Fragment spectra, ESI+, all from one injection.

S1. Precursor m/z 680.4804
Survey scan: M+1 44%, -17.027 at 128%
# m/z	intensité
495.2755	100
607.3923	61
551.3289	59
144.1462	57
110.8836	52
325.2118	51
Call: Best ion formula, uncertain: C42H67NO4P+. This scan alone may not settle the call. Some main peaks are unassigned, so the spectrum may be mixed. RT 1319 s. CE 30.

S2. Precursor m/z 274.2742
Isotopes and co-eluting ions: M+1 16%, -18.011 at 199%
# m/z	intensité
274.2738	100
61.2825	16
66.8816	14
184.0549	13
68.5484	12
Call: Best ion formula, uncertain: C16H36NO2+. This ion alone may not settle the call. RT 1317 s. CE 30.

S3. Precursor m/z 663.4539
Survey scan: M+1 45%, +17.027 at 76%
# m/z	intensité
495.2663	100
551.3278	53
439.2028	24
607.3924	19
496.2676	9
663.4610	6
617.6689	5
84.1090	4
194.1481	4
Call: Likely Tris(2,4-di-tert-butylphenyl)phosphate, CC(C)(C)c1ccc(OP(=O)(Oc2ccc(C(C)(C)C)cc2C(C)(C)C)Oc2ccc(C(C)(C)C)cc2C(C)(C)C)c(C(C)(C)C)c1 (C42H63O4P, [M+H]+). Class: Organic phosphoric acids and derivatives. RT 1317 s. CE 30.
Fragment ions: 551.3278: C34H48O4P+; 495.2663: C30H40O4P+; 439.2028: C26H32O4P+
Possible structures for C42H63O4P [M+H]+ (probability): Tris(2,4-di-tert-butylphenyl)phosphate, CC(C)(C)c1ccc(OP(=O)(Oc2ccc(C(C)(C)C)cc2C(C)(C)C)Oc2ccc(C(C)(C)C)cc2C(C)(C)C)c(C(C)(C)C)c1 (0.81); other (0.19)

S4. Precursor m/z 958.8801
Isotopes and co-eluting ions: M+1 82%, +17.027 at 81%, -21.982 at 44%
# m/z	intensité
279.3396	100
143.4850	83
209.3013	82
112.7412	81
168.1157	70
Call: Best ion formula, uncertain: C61H116NO6+. This scan alone may not settle the call. Some main peaks are unassigned, so the spectrum may be mixed. RT 1319 s. CE 30.

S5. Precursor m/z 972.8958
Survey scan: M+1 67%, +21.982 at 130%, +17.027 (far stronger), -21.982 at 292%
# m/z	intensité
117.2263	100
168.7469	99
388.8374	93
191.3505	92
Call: Best ion formula, uncertain: C62H118NO6+. This scan alone may not settle the call. Some main peaks are unassigned, so the spectrum may be mixed. RT 1318 s. CE 30.

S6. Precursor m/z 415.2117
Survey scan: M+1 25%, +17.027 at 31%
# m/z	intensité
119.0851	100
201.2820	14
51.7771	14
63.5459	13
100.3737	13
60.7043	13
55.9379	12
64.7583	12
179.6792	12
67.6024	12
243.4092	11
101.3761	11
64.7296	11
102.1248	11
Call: Best ion formula, uncertain: C24H31O6+. Some main peaks are unassigned, so the spectrum may be mixed. RT 1319 s. CE 30.

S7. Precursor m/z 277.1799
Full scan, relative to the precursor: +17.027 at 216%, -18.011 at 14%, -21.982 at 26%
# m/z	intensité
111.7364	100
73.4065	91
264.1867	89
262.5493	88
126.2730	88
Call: Best ion formula, uncertain: C17H25O3+. This ion alone may not settle the call. Some main peaks are unassigned, so the spectrum may be mixed. RT 1317 s. CE 30.

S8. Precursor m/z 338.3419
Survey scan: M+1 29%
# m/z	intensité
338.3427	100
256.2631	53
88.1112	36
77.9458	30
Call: Best ion formula, uncertain: C22H44NO+. RT 1319 s. CE 30.
Fragment ions: 338.3427: C22H44NO+ (precursor); 256.2631: C16H34NO+ (C6H10 lost); 88.1112: C5H14N+
Possible structures for C22H43NO [M+H]+ (probability): N-cyclohexylhexadecanamide, CCCCCCCCCCCCCCCC(=O)NC1CCCCC1 (0.18); other (0.82)

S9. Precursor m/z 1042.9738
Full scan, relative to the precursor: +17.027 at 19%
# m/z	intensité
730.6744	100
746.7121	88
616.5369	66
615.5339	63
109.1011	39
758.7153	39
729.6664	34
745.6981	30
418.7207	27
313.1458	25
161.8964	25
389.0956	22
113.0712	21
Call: Composition C67H128NO6+; not identified further. RT 1318 s. CE 30.

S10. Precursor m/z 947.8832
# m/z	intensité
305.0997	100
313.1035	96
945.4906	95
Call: Best ion formula, uncertain: C60H116NO6+. The selected precursor is its M+1 isotope peak. The spectrum may be mixed. RT 1317 s. CE 30.

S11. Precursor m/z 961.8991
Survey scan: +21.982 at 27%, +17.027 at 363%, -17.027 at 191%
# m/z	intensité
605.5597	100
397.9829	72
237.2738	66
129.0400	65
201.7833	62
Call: Best ion formula, uncertain: C61H118NO6+. The selected precursor is its M+1 isotope peak. RT 1317 s. CE 30.

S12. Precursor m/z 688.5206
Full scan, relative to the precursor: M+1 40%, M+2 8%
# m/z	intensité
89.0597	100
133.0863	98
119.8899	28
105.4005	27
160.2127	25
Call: C34H74NO12+; most likely C34H70O12 as [M+NH4]+. No structure assigned. RT 1317 s. CE 30.
Fragment ions: 133.0863: C6H13O3+; 89.0597: C4H9O2+
Possible structures for C34H70O12 [M+NH4]+ (probability): CCCCCCCCCCCCOCCOCCOCCOCCOCCOCCOCCOCCOCCOCCOCCO (0.18); CCCCCCCOCCOCCOCCOCCOCCOCCOCCOCCOCCOCCOCCOCCCCC (0.04); CCCCCCOCCOCCOCCOCCOCCOCCOCCOCCOCCOCCOCCOCCCCCC (0.04); other (0.74)

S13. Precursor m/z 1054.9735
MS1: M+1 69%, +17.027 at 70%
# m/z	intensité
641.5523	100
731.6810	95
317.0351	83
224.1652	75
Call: Best ion formula, uncertain: C68H128NO6+. RT 1319 s. CE 30.

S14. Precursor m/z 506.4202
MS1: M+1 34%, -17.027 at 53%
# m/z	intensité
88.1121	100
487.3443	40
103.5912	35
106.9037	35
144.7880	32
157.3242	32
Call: Best ion formula, uncertain: C31H56NO4+. Some main peaks are unassigned, so the spectrum may be mixed. RT 1317 s. CE 30.

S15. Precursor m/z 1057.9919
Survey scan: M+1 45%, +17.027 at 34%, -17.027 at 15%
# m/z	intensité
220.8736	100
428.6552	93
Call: Best ion formula, uncertain: C68H130NO6+. The selected precursor is its M+1 isotope peak. RT 1319 s. CE 30.

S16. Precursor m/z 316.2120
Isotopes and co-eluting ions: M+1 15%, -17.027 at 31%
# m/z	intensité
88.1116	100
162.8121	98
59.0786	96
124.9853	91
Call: Best ion formula, uncertain: C16H30NO5+. Some main peaks are unassigned, so the spectrum may be mixed. RT 1317 s. CE 30.

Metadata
Acquired on: Thermo Orbitrap ID-X Tribrid
Run type: pooled QC
Method: positive mode lipidomics, C18
Sample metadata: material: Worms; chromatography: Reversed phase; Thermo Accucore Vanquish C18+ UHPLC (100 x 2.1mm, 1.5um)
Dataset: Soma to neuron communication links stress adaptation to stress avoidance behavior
